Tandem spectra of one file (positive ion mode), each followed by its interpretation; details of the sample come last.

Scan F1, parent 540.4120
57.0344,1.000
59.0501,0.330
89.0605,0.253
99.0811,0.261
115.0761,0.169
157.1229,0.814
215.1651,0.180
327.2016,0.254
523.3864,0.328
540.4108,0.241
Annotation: Likely formula C27H54O9 ([M+NH4]+, ion C27H58NO9+). (p = 0.82). RT 22.5 min.
Ranked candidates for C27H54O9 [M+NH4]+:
C=CCOCC(C)OCC(C)OCC(C)OCC(C)OCC(C)OCC(C)OCC(C)OCC(C)O (in silico) 0.09
C=CCOC(C)COC(C)COC(C)COC(C)COC(C)COC(C)COC(C)COC(C)CO (in silico) 0.06
CCC(C)(C)C(=O)OCCCOCCCOCCCOCCCOCCCOCCCOCCCO 0.04
something else 0.81
Peaks:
m/z 57.0344 C3H5O+
m/z 59.0501 C3H7O+
m/z 89.0605 C4H9O2+
m/z 99.0811 C6H11O+
m/z 115.0761 C6H11O2+
m/z 157.1229 C9H17O2+
m/z 215.1651 C12H23O3+
m/z 523.3864 C27H55O9+ loss of NH3
m/z 540.4108 C27H58NO9+ precursor

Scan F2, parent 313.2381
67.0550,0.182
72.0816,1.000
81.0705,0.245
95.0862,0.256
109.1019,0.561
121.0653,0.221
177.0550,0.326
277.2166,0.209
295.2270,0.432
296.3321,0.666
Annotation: Likely formula C18H32O4 ([M+H]+, ion C18H33O4+). RT 21.2 min.

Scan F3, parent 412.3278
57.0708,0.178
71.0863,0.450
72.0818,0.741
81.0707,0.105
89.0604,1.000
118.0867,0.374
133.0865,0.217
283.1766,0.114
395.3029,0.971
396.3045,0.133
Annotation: Precursor loses NH3 to 395.3029. Fragments with one fitting formula: 133.0865 C6H13O3+, 118.0867 C5H12NO2+, 89.0604 C4H9O2+, 81.0707 C6H9+, 71.0863 C5H11+. Commonly read as 133.0865 (polyethylene glycol unit), 89.0604 (polyethylene glycol unit), though other structures fit. RT 21.4 min.

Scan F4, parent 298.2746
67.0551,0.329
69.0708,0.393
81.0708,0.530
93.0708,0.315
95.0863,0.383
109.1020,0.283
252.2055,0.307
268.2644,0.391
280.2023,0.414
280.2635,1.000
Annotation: Ion formula C18H36NO2+; adduct and structure open. (p = 0.99). RT 21.6 min.
Peaks:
m/z 67.0551 C5H7+
m/z 69.0708 C5H9+
m/z 81.0708 C6H9+
m/z 93.0708 C7H9+
m/z 95.0863 C7H11+
m/z 109.1020 C8H13+ loss of C10H23NO2
m/z 268.2644 C17H34NO+ loss of CH2O

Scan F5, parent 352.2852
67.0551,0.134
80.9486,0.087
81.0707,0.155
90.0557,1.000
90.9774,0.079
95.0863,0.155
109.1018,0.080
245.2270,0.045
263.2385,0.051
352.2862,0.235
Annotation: Likely formula C21H37NO3 ([M+H]+, ion C21H38NO3+). Class: Carboxylic acids and derivatives. (p = 0.84). RT 24.2 min.
Peaks:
m/z 67.0551 C5H7+
m/z 81.0707 C6H9+
m/z 90.0557 C3H8NO2+
m/z 95.0863 C7H11+
m/z 109.1018 C8H13+
m/z 245.2270 C18H29+ loss of C3H9NO3
m/z 263.2385 C18H31O+ loss of C3H7NO2
m/z 352.2862 C21H38NO3+ precursor

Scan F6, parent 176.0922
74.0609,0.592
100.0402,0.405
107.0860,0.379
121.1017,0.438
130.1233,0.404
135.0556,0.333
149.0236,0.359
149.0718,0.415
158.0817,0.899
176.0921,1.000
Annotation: Likely formula C7H13NO4 ([M+H]+, ion C7H14NO4+). RT 23.4 min.

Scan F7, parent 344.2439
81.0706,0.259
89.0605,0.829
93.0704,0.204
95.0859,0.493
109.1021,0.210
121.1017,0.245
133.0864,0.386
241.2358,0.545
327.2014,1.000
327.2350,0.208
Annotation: Likely formula C18H30O5 ([M+NH4]+, ion C18H34NO5+). (p = 0.77). RT 21.8 min.
Peaks:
m/z 81.0706 C6H9+
m/z 93.0704 C7H9+
m/z 95.0859 C7H11+
m/z 109.1021 C8H13+
m/z 121.1017 C9H13+

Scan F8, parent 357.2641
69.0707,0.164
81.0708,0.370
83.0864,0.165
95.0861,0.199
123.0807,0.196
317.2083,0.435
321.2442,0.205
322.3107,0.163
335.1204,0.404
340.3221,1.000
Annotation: Likely formula C20H36O5 ([M+H]+, ion C20H37O5+). (p = 0.72). RT 22.5 min.
Peaks:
m/z 69.0707 C5H9+
m/z 81.0708 C6H9+
m/z 83.0864 C6H11+
m/z 95.0861 C7H11+
m/z 123.0807 C8H11O+
m/z 321.2442 C20H33O3+ loss of 2 H2O

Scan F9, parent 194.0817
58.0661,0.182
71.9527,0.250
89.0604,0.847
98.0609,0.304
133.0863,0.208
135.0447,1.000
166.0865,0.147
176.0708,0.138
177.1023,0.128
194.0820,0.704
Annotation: Ion formula probably C10H12NO3+. The call may need more than this one scan. (p = 0.80). RT 21.6 min.
Peaks:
m/z 58.0661 C3H8N+ loss of C7H4O3
m/z 89.0604 C4H9O2+ loss of C6H3NO
m/z 98.0609 C5H8NO+ loss of C5H4O2
m/z 135.0447 C8H7O2+ loss of C2H5NO
m/z 166.0865 C9H12NO2+ loss of CO
m/z 176.0708 C10H10NO2+ loss of H2O
m/z 194.0820 C10H12NO3+ precursor

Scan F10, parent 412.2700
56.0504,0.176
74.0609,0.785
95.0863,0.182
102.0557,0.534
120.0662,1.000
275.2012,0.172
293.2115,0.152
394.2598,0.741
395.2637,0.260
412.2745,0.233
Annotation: Likely formula C22H37NO6 ([M+H]+, ion C22H38NO6+). Class: Carboxylic acids and derivatives. (p = 0.80). RT 17.3 min.
Peaks:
m/z 56.0504 C3H6N+
m/z 74.0609 C3H8NO+
m/z 95.0863 C7H11+
m/z 102.0557 C4H8NO2+
m/z 120.0662 C4H10NO3+
m/z 275.2012 C18H27O2+ loss of C4H11NO4
m/z 394.2598 C22H36NO5+ loss of H2O
m/z 412.2745 C22H38NO6+ precursor

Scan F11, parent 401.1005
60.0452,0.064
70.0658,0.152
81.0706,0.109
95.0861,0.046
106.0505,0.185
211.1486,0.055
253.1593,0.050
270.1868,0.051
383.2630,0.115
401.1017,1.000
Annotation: Fragments with one fitting formula: 106.0505 C3H8NO3+, 95.0861 C7H11+, 81.0706 C6H9+, 70.0658 C4H8N+, 60.0452 C2H6NO+. Commonly read as 70.0658 (proline immonium), though other structures fit. RT 17.5 min.

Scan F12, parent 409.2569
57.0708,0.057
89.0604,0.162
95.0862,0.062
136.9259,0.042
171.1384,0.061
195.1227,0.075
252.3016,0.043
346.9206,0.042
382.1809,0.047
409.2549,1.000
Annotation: Fragments with one fitting formula: 171.1384 C10H19O2+, 95.0862 C7H11+, 89.0604 C4H9O2+. Commonly read as 89.0604 (polyethylene glycol unit), though other structures fit. RT 21.9 min.

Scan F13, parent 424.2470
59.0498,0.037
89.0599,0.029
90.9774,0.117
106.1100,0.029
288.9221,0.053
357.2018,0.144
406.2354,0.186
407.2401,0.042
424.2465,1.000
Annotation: Ion formula probably C21H39KNO5+. This ion alone may not settle the call. RT 20.2 min.

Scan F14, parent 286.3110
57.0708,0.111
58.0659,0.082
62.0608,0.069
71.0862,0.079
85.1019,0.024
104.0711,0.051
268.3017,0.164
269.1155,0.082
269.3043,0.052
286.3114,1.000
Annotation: Likely formula C18H39NO ([M+H]+, ion C18H40NO+). (p = 0.83). RT 22.8 min.
Peaks:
m/z 57.0708 C4H9+
m/z 58.0659 C3H8N+
m/z 62.0608 C2H8NO+
m/z 71.0862 C5H11+
m/z 85.1019 C6H13+
m/z 268.3017 C18H38N+ loss of H2O
m/z 286.3114 C18H40NO+ precursor

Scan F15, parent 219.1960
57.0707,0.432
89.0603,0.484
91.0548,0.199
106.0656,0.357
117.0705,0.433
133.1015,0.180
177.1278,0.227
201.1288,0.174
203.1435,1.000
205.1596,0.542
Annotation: Ion formula probably C12H27O3+. RT 22.1 min.

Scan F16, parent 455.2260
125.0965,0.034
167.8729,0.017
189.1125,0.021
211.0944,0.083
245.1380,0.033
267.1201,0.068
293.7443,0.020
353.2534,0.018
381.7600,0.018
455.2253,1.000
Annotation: Ion formula probably C21H36NaO9+. RT 17.0 min.
Peaks:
m/z 125.0965 C8H13O+
m/z 189.1125 C9H17O4+
m/z 211.0944 C9H16NaO4+
m/z 245.1380 C10H22NaO5+
m/z 455.2253 C21H36NaO9+ precursor

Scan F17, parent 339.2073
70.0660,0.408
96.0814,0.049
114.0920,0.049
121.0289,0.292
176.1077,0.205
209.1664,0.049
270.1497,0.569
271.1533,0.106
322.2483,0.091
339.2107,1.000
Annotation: Fragments with one fitting formula: 114.0920 C6H12NO+, 96.0814 C6H10N+. RT 21.4 min.

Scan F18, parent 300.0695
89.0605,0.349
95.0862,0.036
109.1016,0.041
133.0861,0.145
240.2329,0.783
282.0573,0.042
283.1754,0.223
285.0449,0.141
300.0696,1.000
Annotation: Fragments with one fitting formula: 89.0605 C4H9O2+. Commonly read as 89.0605 (polyethylene glycol unit), though other structures fit. RT 19.8 min.

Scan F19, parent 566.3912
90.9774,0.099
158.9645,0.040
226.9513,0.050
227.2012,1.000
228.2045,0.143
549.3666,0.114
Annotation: Ion formula probably C28H56NO10+. (p = 0.84). RT 23.4 min.
Ranked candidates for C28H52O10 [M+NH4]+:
CCCCCCCCCCCC(=O)OCCOCCOCCOCCOCCOC(=O)CCCCC(=O)O 0.14
something else 0.86
Peaks:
m/z 227.2012 C14H27O2+
m/z 549.3666 C28H53O10+ loss of NH3

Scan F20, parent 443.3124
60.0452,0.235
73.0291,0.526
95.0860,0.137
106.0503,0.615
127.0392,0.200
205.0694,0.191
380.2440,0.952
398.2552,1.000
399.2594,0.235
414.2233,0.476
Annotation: Precursor loses C2H7N to 398.2552. Ranked ion formulas (unconfirmed): C23H43N2O6+ (56% of fragment height). If right, neutral C23H42N2O6, [M+H]+. Assuming C23H43N2O6+: fragment formulas: 398.2552 C21H36NO6+, 380.2440 C21H34NO5+, 127.0392 C6H7O3+, 106.0503 C3H8NO3+, 95.0860 C7H11+, 73.0291 C3H5O2+, 60.0452 C2H6NO+. RT 16.6 min.

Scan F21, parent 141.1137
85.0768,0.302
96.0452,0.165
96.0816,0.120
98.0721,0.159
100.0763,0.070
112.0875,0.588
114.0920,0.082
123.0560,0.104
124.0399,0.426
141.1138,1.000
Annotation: Likely formula C6H12N4 ([M+H]+, ion C6H13N4+). (p = 0.79). RT 24.8 min.
Ranked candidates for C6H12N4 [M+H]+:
Methenamine, C1N2CN3CN1CN(C2)C3 0.25
1,3,5,7-tetrazatricyclo[5.1.1.13,5]decane, C1N2CN1CN1CN(C1)C2 0.08
something else 0.67
Peaks:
m/z 85.0768 C4H9N2+ loss of C2H4N2
m/z 98.0721 C4H8N3+ loss of C2H5N
m/z 112.0875 C5H10N3+ loss of CH3N
m/z 141.1138 C6H13N4+ precursor

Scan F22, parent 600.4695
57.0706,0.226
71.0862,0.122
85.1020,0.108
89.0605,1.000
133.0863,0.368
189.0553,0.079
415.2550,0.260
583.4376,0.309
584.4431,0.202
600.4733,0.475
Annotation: [M+NH4]+ of C30H62O10; probably Polidocanol, CCCCCCCCCCCCOCCOCCOCCOCCOCCOCCOCCOCCOCCO or a near isomer. Class: Organooxygen compounds. (p = 0.83). RT 23.0 min.
Ranked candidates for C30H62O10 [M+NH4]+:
Polidocanol, CCCCCCCCCCCCOCCOCCOCCOCCOCCOCCOCCOCCOCCO 0.83
something else 0.17
Peaks:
m/z 57.0706 C4H9+
m/z 71.0862 C5H11+
m/z 85.1020 C6H13+
m/z 89.0605 C4H9O2+
m/z 133.0863 C6H13O3+
m/z 189.0553 C11H9O3+
m/z 415.2550 C18H39O10+ loss of C12H27N
m/z 600.4733 C30H66NO10+ precursor

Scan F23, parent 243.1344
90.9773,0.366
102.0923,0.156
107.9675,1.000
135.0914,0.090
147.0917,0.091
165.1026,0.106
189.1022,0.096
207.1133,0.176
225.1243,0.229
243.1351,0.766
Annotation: Ion formula probably C11H19N2O4+. RT 24.2 min.

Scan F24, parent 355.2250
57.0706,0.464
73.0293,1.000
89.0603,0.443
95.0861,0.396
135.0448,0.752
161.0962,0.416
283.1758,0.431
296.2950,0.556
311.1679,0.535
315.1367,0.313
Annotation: Ion formula probably C16H36O6P+. The call may need more than this one scan. (p = 0.67). RT 23.0 min.
Ranked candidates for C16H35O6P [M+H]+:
CCCCOCCOP(=O)(OCCCC)OCCOCCCC (in silico) 0.10
something else 0.90
Peaks:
m/z 57.0706 C4H9+
m/z 73.0293 C3H5O2+
m/z 89.0603 C4H9O2+
m/z 95.0861 C7H11+
m/z 135.0448 C8H7O2+
m/z 161.0962 C11H13O+ loss of C5H23O5P

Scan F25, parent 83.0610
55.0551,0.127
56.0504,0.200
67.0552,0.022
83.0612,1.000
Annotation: Ion formula probably C4H7N2+. (p = 0.83). RT 20.0 min.
Ranked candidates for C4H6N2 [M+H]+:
Fomepizole, Cc1cn[nH]c1 0.09
4-methylimidazole, Cc1cnc[nH]1 0.07
1-Methylimidazole, Cn1ccnc1 0.05
2-Methylimidazole, Cc1ncc[nH]1 0.04
something else 0.75
Peaks:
m/z 56.0504 C3H6N+ loss of HCN
m/z 83.0612 C4H7N2+ precursor

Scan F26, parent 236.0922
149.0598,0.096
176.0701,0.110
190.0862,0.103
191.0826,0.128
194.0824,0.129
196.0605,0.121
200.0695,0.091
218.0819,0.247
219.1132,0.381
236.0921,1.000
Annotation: Ion formula C12H14NO4+; adduct and structure open. RT 24.3 min.

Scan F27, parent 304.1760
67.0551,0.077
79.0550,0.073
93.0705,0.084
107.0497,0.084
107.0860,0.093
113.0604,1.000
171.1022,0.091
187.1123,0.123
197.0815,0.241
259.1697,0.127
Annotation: Tentatively C=C(C)C(=O)OCCOCCOCCOC(=O)C(=C)C or a related isomer (C14H22O6, [M+NH4]+). (p = 0.50). RT 18.6 min.
Ranked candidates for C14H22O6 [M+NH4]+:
C=C(C)C(=O)OCCOCCOCCOC(=O)C(=C)C 0.29
something else 0.71
Peaks:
m/z 67.0551 C5H7+
m/z 79.0550 C6H7+
m/z 93.0705 C7H9+
m/z 107.0497 C7H7O+ loss of C7H19NO5
m/z 107.0860 C8H11+ loss of C6H15NO6
m/z 113.0604 C6H9O2+ loss of C8H17NO4
m/z 171.1022 C9H15O3+ loss of C5H11NO3
m/z 187.1123 C13H15O+ loss of CH11NO5

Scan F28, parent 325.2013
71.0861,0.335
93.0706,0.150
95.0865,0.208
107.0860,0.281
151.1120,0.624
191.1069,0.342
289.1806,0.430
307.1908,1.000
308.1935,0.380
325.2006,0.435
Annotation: Likely formula C18H28O5 ([M+H]+, ion C18H29O5+). (p = 0.84). RT 19.7 min.
Peaks:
m/z 71.0861 C5H11+
m/z 93.0706 C7H9+
m/z 95.0865 C7H11+
m/z 107.0860 C8H11+
m/z 151.1120 C10H15O+ loss of C8H14O4
m/z 191.1069 C12H15O2+ loss of C6H14O3
m/z 289.1806 C18H25O3+ loss of 2 H2O
m/z 325.2006 C18H29O5+ precursor

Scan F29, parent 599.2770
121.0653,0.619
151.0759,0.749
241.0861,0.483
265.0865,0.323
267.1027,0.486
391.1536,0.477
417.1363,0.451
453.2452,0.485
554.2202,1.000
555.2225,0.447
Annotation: Precursor loses C2H7N to 554.2202. Fragments with one fitting formula: 121.0653 C8H9O+. RT 17.7 min.

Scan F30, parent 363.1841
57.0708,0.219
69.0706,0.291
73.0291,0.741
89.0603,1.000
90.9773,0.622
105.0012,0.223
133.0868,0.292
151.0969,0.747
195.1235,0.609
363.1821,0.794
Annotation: Ion formula C21H28KN2O+; adduct and structure open. This ion alone may not settle the call. Some main peaks are unassigned, so the spectrum may be mixed. RT 23.3 min.

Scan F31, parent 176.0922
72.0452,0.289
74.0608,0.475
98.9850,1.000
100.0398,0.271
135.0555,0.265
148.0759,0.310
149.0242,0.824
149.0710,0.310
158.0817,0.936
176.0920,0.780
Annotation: Likely formula C7H13NO4 ([M+H]+, ion C7H14NO4+). RT 20.9 min.

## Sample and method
Organism or sample type: Cyrtopodium glutiniferum
Mass spectrometer: Q Exactive Plus
Preparation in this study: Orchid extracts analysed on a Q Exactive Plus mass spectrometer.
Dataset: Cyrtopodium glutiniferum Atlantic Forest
